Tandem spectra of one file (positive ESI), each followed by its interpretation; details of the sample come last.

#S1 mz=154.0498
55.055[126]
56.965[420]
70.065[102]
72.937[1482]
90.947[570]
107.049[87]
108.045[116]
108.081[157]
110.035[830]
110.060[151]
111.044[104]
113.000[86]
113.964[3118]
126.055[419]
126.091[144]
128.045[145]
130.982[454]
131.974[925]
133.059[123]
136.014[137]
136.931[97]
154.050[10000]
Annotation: Likely inorganic or metal-containing ion. Confidence 0.80. RT = 0.5 min

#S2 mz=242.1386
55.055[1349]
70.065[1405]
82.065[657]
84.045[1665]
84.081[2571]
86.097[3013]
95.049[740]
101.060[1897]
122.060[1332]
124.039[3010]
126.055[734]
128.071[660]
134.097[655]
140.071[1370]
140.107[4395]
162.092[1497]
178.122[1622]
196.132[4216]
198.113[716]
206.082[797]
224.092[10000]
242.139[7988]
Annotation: Likely formula C12H19NO4 ([M+H]+, ion C12H20NO4+). Confidence 0.90. RT = 0.5 min.
Peaks:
  m/z 242.139 C12H20NO4+ (precursor)
  m/z 198.113 C10H16NO3+ (C2H4O lost)
  m/z 196.132 C11H18NO2+ (CH2O2 lost)
  m/z 178.122 C11H16NO+ (CH2O2 + H2O lost)
  m/z 162.092 C10H12NO+ (C2H8O3 lost)
  m/z 140.107 C8H14NO+
  m/z 140.071 C7H10NO2+
  m/z 134.097 C9H12N+
  m/z 128.071 C6H10NO2+
  m/z 126.055 C6H8NO2+
  m/z 124.039 C6H6NO2+
  m/z 122.060 C7H8NO+
  m/z 101.060 C5H9O2+
  m/z 95.049 C6H7O+
  m/z 86.097 C5H12N+
  m/z 84.081 C5H10N+
  m/z 84.045 C4H6NO+
  m/z 82.065 C5H8N+
  m/z 70.065 C4H8N+
  m/z 55.055 C4H7+

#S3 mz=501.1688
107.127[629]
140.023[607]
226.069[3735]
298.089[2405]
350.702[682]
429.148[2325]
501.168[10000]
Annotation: [M+Na]+ of C19H30N2O12; best candidate, uncertain: (NAG)(anNAM)-None, CC(=O)NC1C(OC2C3COC(O3)C(NC(C)=O)C2OC(C)C(=O)O)OC(CO)C(O)C1O. Confidence 0.56. RT = 0.5 min.
Structure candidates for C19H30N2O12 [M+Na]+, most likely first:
  56% (NAG)(anNAM)-None, CC(=O)NC1C(OC2C3COC(O3)C(NC(C)=O)C2OC(C)C(=O)O)OC(CO)C(O)C1O
  44% other
Peaks:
  m/z 501.168 C19H30N2NaO12+ (precursor)
  m/z 429.148 C16H26N2NaO10+ (C3H4O2 lost)
  m/z 298.089 C11H17NNaO7+
  m/z 226.069 C8H13NNaO5+
  m/z 140.023 C8H5NaO+•

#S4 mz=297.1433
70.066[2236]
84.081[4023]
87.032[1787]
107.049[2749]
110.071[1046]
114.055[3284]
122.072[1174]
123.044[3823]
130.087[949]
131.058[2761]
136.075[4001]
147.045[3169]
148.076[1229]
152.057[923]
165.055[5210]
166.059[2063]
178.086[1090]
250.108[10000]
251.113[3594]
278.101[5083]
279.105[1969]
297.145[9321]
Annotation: Likely formula C14H20N2O5 ([M+H]+, ion C14H21N2O5+). Confidence 0.71. RT = 0.4 min.
Peaks:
  m/z 297.145 C14H21N2O5+ (precursor)
  m/z 250.108 C13H16NO4+ (CH5NO lost)
  m/z 178.086 C10H12NO2+
  m/z 165.055 C9H9O3+
  m/z 148.076 C9H10NO+
  m/z 136.075 C8H10NO+
  m/z 130.087 C6H12NO2+
  m/z 123.044 C7H7O2+
  m/z 114.055 C5H8NO2+
  m/z 107.049 C7H7O+
  m/z 84.081 C5H10N+
  m/z 70.066 C4H8N+

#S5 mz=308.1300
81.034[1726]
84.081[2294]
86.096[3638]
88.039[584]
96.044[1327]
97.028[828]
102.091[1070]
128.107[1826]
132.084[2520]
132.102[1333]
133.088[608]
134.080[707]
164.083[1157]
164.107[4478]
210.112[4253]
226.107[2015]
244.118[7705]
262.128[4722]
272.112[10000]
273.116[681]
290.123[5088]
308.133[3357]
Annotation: Fragments with one fitting formula: 164.107 C10H14NO+, 128.107 C7H14NO+, 102.091 C5H12NO+, 97.028 C5H5O2+, 96.044 C5H6NO+, 88.039 C3H6NO2+, 86.096 C5H12N+, 84.081 C5H10N+, 81.034 C5H5O+. No formula scored well. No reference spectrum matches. RT = 0.4 min

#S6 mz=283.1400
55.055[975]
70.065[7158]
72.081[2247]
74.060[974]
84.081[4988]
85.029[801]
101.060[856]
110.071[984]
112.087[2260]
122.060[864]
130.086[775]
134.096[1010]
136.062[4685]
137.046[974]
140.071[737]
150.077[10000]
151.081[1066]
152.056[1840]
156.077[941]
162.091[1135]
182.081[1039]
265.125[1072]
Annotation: Best ion formula, uncertain: C12H19N4O4+. The call may need more than this one scan. Confidence 0.74. RT = 0.4 min.
Peaks:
  m/z 182.081 C9H12NO3+
  m/z 162.091 C10H12NO+
  m/z 156.077 C6H10N3O2+
  m/z 140.071 C7H10NO2+
  m/z 137.046 C5H5N4O+
  m/z 134.096 C9H12N+
  m/z 130.086 C6H12NO2+
  m/z 122.060 C7H8NO+
  m/z 112.087 C5H10N3+
  m/z 110.071 C5H8N3+
  m/z 101.060 C5H9O2+
  m/z 85.029 C4H5O2+
  m/z 84.081 C5H10N+
  m/z 74.060 C3H8NO+
  m/z 72.081 C4H10N+
  m/z 70.065 C4H8N+
  m/z 55.055 C4H7+

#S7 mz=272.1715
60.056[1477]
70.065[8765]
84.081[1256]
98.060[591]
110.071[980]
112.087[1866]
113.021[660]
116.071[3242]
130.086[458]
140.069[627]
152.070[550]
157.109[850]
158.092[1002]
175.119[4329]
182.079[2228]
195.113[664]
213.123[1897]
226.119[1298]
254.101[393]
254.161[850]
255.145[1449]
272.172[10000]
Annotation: Likely Prolylarginine, N=C(N)NCCCC(NC(=O)C1CCCN1)C(=O)O or a close isomer (C11H21N5O3, [M+H]+). Class: Carboxylic acids and derivatives. Confidence 0.76. RT = 0.3 min.
Structure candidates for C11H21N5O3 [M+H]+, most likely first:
  26% NC(N)=NCCCC(N)C(=O)N1CCCC1C(=O)O
  11% Prolylarginine, N=C(N)NCCCC(NC(=O)C1CCCN1)C(=O)O
  63% other
Peaks:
  m/z 272.172 C11H22N5O3+ (precursor)
  m/z 255.145 C11H19N4O3+ (NH3 lost)
  m/z 254.161 C11H20N5O2+ (H2O lost)
  m/z 226.119 C10H16N3O3+ (CH6N2 lost)
  m/z 213.123 C10H17N2O3+ (CH5N3 lost)
  m/z 195.113 C10H15N2O2+ (CH7N3O lost)
  m/z 175.119 C6H15N4O2+ (C5H7NO lost)
  m/z 158.092 C6H12N3O2+
  m/z 157.109 C6H13N4O+
  m/z 152.070 C8H10NO2+
  m/z 130.086 C6H12NO2+
  m/z 116.071 C5H10NO2+
  m/z 112.087 C5H10N3+
  m/z 110.071 C5H8N3+
  m/z 98.060 C5H8NO+
  m/z 84.081 C5H10N+
  m/z 70.065 C4H8N+

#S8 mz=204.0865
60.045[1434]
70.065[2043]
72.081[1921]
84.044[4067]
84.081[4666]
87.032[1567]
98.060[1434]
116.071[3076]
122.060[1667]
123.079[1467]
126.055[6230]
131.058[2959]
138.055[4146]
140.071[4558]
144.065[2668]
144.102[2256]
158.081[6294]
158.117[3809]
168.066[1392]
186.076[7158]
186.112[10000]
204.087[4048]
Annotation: Ion formula C8H14NO5+; adduct and structure open. Confidence 1.00. RT = 0.4 min.
Peaks:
  m/z 204.087 C8H14NO5+ (precursor)
  m/z 186.076 C8H12NO4+ (H2O lost)
  m/z 168.066 C8H10NO3+ (2 H2O lost)
  m/z 158.081 C7H12NO3+ (CH2O2 lost)
  m/z 144.065 C6H10NO3+ (C2H4O2 lost)
  m/z 140.071 C7H10NO2+ (CH2O2 + H2O lost)
  m/z 138.055 C7H8NO2+ (CH6O3 lost)
  m/z 126.055 C6H8NO2+ (C2H6O3 lost)
  m/z 122.060 C7H8NO+ (CH6O4 lost)
  m/z 116.071 C5H10NO2+ (C3H4O3 lost)
  m/z 98.060 C5H8NO+
  m/z 84.081 C5H10N+
  m/z 84.044 C4H6NO+
  m/z 72.081 C4H10N+
  m/z 70.065 C4H8N+
  m/z 60.045 C2H6NO+

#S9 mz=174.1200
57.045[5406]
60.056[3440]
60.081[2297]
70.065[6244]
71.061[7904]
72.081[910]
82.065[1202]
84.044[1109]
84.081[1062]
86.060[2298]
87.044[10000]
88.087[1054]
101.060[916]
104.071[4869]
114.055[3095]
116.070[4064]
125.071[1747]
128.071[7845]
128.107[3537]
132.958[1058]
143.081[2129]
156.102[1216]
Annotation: Fragments with one fitting formula: 60.081 C3H10N+. No formula scored well. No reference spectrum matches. RT = 0.4 min

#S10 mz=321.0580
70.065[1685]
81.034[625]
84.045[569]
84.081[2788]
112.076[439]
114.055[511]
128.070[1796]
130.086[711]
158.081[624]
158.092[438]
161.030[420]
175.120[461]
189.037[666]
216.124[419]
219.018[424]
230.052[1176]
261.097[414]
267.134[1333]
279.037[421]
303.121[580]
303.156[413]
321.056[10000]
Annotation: Fragments with one fitting formula: 158.092 C6H12N3O2+, 130.086 C6H12NO2+, 128.070 C6H10NO2+, 114.055 C5H8NO2+, 112.076 C6H10NO+, 84.081 C5H10N+, 84.045 C4H6NO+, 81.034 C5H5O+, 70.065 C4H8N+. No formula scored well. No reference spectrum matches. RT = 0.3 min

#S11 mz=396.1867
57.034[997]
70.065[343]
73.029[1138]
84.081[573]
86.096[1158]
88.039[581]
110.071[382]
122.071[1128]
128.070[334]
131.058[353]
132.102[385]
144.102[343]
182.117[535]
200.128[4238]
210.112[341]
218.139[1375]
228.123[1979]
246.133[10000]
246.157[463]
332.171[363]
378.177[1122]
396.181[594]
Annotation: Likely formula C16H29NO10 ([M+H]+, ion C16H30NO10+). Confidence 0.74. RT = 0.4 min.
Peaks:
  m/z 378.177 C16H28NO9+ (H2O lost)
  m/z 246.133 C11H20NO5+
  m/z 228.123 C11H18NO4+
  m/z 218.139 C10H20NO4+
  m/z 200.128 C10H18NO3+
  m/z 182.117 C10H16NO2+
  m/z 88.039 C3H6NO2+
  m/z 86.096 C5H12N+
  m/z 84.081 C5H10N+
  m/z 73.029 C3H5O2+
  m/z 57.034 C3H5O+

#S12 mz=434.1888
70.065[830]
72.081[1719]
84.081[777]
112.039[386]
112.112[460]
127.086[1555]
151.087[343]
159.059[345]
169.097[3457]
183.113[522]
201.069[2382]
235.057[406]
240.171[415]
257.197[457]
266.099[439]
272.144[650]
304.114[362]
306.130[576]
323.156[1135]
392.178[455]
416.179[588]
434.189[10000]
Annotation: Likely formula C17H31N5O4S2 ([M+H]+, ion C17H32N5O4S2+). Confidence 0.87. RT = 0.4 min.
Peaks:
  m/z 434.189 C17H32N5O4S2+ (precursor)
  m/z 416.179 C17H30N5O3S2+ (H2O lost)
  m/z 392.178 C15H30N5O3S2+ (C2H2O lost)
  m/z 323.156 C12H27N4O2S2+
  m/z 306.130 C12H24N3O2S2+
  m/z 304.114 C12H22N3O2S2+
  m/z 266.099 C9H20N3O2S2+
  m/z 257.197 C12H25N4O2+
  m/z 240.171 C12H22N3O2+
  m/z 183.113 C9H15N2O2+
  m/z 169.097 C8H13N2O2+
  m/z 159.059 C6H11N2OS+
  m/z 151.087 C8H11N2O+
  m/z 127.086 C6H11N2O+
  m/z 112.112 C7H14N+
  m/z 112.039 C5H6NO2+
  m/z 84.081 C5H10N+
  m/z 72.081 C4H10N+
  m/z 70.065 C4H8N+

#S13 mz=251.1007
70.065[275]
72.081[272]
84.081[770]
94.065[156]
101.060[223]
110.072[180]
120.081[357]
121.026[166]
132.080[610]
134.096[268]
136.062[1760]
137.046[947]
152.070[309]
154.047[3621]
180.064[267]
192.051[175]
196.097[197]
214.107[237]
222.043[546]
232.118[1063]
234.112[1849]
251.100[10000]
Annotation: Best ion formula, uncertain: C10H16N2NaO4+. Confidence 0.66. RT = 0.5 min.
Peaks:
  m/z 251.100 C10H16N2NaO4+ (precursor)
  m/z 214.107 C10H16NO4+ (NNa lost)
  m/z 196.097 C10H14NO3+ (H2NNaO lost)
  m/z 180.064 C7H11NNaO3+ (C3H5NO lost)
  m/z 154.047 C5H9NNaO3+ (C5H7NO lost)
  m/z 152.070 C8H10NO2+ (C2H6NNaO2 lost)
  m/z 134.096 C9H12N+
  m/z 132.080 C9H10N+
  m/z 121.026 C5H6NaO2+
  m/z 120.081 C8H10N+
  m/z 101.060 C5H9O2+
  m/z 94.065 C6H8N+
  m/z 84.081 C5H10N+
  m/z 72.081 C4H10N+
  m/z 70.065 C4H8N+

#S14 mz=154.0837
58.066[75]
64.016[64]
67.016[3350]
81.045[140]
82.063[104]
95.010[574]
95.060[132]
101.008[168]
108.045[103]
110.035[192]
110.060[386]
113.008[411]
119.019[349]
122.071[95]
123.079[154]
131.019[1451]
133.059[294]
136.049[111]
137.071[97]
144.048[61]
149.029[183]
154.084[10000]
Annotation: Likely formula C6H13NO2 ([M+Na]+, ion C6H13NNaO2+). Confidence 0.79. RT = 0.3 min.
Structure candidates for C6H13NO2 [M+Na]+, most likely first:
  21% Leucine, CC(C)CC(N)C(=O)O
  8% Alanine betaine, CC(C(=O)[O-])[N+](C)(C)C
  71% other
Peaks:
  m/z 154.084 C6H13NNaO2+ (precursor)
  m/z 95.010 C3H4NaO2+ (C3H9N lost)
  m/z 67.016 C2H4NaO+ (C4H9NO lost)

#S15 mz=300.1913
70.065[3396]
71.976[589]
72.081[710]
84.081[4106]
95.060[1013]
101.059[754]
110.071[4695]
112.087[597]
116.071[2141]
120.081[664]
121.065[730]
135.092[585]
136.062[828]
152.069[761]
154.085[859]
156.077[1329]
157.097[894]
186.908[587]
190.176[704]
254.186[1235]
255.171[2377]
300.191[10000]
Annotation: Best ion formula, uncertain: C14H26N3O4+. Confidence 0.79. RT = 0.5 min.
Peaks:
  m/z 300.191 C14H26N3O4+ (precursor)
  m/z 255.171 C13H23N2O3+ (CH3NO lost)
  m/z 254.186 C13H24N3O2+ (CH2O2 lost)
  m/z 157.097 C7H13N2O2+
  m/z 156.077 C6H10N3O2+
  m/z 154.085 C8H12NO2+
  m/z 136.062 C7H8N2O+•
  m/z 135.092 C8H11N2+
  m/z 121.065 C8H9O+
  m/z 120.081 C8H10N+
  m/z 116.071 C5H10NO2+
  m/z 112.087 C5H10N3+
  m/z 110.071 C5H8N3+
  m/z 101.059 C5H9O2+
  m/z 95.060 C5H7N2+
  m/z 84.081 C5H10N+
  m/z 72.081 C4H10N+
  m/z 70.065 C4H8N+

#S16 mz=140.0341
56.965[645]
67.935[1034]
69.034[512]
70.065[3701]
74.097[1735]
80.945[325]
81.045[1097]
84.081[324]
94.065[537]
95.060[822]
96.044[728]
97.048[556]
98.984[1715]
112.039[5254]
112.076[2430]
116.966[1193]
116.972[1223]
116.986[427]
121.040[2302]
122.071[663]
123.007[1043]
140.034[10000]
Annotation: Likely formula C6H5NO3 ([M+H]+, ion C6H6NO3+). RT = 0.4 min

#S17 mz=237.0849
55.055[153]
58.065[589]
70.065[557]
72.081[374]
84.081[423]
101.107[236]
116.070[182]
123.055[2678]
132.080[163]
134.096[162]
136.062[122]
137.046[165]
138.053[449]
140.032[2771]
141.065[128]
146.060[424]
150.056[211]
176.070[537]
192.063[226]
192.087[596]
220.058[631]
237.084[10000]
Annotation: Best ion formula, uncertain: C9H14N2NaO4+. Confidence 0.74. RT = 0.5 min.
Peaks:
  m/z 237.084 C9H14N2NaO4+ (precursor)
  m/z 220.058 C9H11NNaO4+ (NH3 lost)
  m/z 192.063 C8H11NNaO3+ (CH3NO lost)
  m/z 150.056 C8H8NO2+ (CH6NNaO2 lost)
  m/z 146.060 C9H8NO+ (H6NNaO3 lost)
  m/z 141.065 C6H9N2O2+ (C3H5NaO2 lost)
  m/z 140.032 C4H7NNaO3+ (C5H7NO lost)
  m/z 138.053 C5H9NNaO2+ (C4H5NO2 lost)
  m/z 123.055 C6H7N2O+
  m/z 116.070 C5H10NO2+
  m/z 101.107 C5H13N2+
  m/z 84.081 C5H10N+
  m/z 72.081 C4H10N+
  m/z 70.065 C4H8N+
  m/z 58.065 C3H8N+
  m/z 55.055 C4H7+

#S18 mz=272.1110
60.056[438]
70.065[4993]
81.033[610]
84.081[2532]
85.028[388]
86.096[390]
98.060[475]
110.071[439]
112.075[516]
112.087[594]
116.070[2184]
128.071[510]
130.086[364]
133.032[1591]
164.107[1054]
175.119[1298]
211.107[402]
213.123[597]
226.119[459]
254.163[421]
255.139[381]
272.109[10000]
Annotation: Fragments with one fitting formula: 130.086 C6H12NO2+, 128.071 C6H10NO2+, 116.070 C5H10NO2+, 112.087 C5H10N3+, 98.060 C5H8NO+, 86.096 C5H12N+, 85.028 C4H5O2+, 84.081 C5H10N+, 81.033 C5H5O+, 70.065 C4H8N+. No formula scored well. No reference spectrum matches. RT = 0.4 min

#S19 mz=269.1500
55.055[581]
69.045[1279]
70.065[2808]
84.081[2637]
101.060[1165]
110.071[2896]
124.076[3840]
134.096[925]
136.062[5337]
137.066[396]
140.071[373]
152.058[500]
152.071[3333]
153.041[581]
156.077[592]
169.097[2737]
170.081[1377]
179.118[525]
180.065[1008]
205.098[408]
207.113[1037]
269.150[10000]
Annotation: Best ion formula, uncertain: C13H21N2O4+. This scan alone may not settle the call. Confidence 0.70. RT = 0.5 min.
Peaks:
  m/z 269.150 C13H21N2O4+ (precursor)
  m/z 207.113 C11H15N2O2+ (C2H6O2 lost)
  m/z 205.098 C11H13N2O2+ (C2H8O2 lost)
  m/z 180.065 C9H10NO3+ (C4H11NO lost)
  m/z 179.118 C10H15N2O+ (C3H6O3 lost)
  m/z 170.081 C8H12NO3+ (C5H9NO lost)
  m/z 169.097 C8H13N2O2+
  m/z 152.071 C8H10NO2+
  m/z 140.071 C7H10NO2+
  m/z 134.096 C9H12N+
  m/z 124.076 C7H10NO+
  m/z 101.060 C5H9O2+
  m/z 84.081 C5H10N+
  m/z 70.065 C4H8N+
  m/z 69.045 C3H5N2+
  m/z 55.055 C4H7+

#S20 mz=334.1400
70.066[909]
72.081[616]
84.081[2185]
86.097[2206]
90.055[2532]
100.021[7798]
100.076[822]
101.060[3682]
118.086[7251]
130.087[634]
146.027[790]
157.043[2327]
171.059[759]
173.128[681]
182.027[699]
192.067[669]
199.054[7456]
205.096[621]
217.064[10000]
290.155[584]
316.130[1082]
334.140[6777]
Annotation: Best ion formula, uncertain: C16H20N3O5+. This scan alone may not settle the call. Confidence 0.71. RT = 0.5 min.
Peaks:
  m/z 334.140 C16H20N3O5+ (precursor)
  m/z 316.130 C16H18N3O4+ (H2O lost)
  m/z 205.096 C11H13N2O2+
  m/z 130.087 C6H12NO2+
  m/z 118.086 C5H12NO2+
  m/z 101.060 C5H9O2+
  m/z 100.076 C5H10NO+
  m/z 90.055 C3H8NO2+
  m/z 86.097 C5H12N+
  m/z 84.081 C5H10N+
  m/z 72.081 C4H10N+
  m/z 70.066 C4H8N+

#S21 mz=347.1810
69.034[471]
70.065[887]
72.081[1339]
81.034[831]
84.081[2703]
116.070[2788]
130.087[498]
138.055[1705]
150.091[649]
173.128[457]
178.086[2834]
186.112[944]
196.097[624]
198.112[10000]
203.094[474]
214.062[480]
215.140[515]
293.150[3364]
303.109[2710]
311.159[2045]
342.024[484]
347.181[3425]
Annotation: Likely formula C15H26N2O7 ([M+H]+, ion C15H27N2O7+). This scan alone may not settle the call. Confidence 0.71. RT = 0.4 min.
Peaks:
  m/z 347.181 C15H27N2O7+ (precursor)
  m/z 311.159 C15H23N2O5+ (2 H2O lost)
  m/z 293.150 C15H21N2O4+ (3 H2O lost)
  m/z 198.112 C10H16NO3+
  m/z 196.097 C10H14NO3+
  m/z 186.112 C9H16NO3+
  m/z 178.086 C10H12NO2+
  m/z 173.128 C8H17N2O2+
  m/z 150.091 C9H12NO+
  m/z 138.055 C7H8NO2+
  m/z 116.070 C5H10NO2+
  m/z 84.081 C5H10N+
  m/z 81.034 C5H5O+
  m/z 72.081 C4H10N+
  m/z 70.065 C4H8N+
  m/z 69.034 C4H5O+

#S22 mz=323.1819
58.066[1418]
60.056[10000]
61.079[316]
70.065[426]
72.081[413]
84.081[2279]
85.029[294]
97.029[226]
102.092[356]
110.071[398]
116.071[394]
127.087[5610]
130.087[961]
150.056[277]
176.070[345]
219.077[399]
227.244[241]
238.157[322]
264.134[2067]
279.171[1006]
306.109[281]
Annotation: Best ion formula, uncertain: C14H23N6O3+. Confidence 0.58. RT = 0.4 min.
Peaks:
  m/z 264.134 C13H18N3O3+ (CH5N3 lost)
  m/z 130.087 C6H12NO2+
  m/z 127.087 C6H11N2O+
  m/z 84.081 C5H10N+
  m/z 72.081 C4H10N+
  m/z 70.065 C4H8N+
  m/z 58.066 C3H8N+

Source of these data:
Species: Mus musculus
MS platform: Q Exactive
Study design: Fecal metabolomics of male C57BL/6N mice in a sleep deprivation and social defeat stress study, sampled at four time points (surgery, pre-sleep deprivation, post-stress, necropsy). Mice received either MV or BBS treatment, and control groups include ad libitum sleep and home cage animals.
Sample metadata: latitude and longitude as deposited: 42.06 N, 87.67 W; method: C18 reverse phase, positive mode, Q Exactive; sleep: sleep deprivation; material: stool; treatment: BBS (control); time: post stress; extract: methanol-water (1:1); strain: C57BL/6N
Title: ONR Primary - Stool
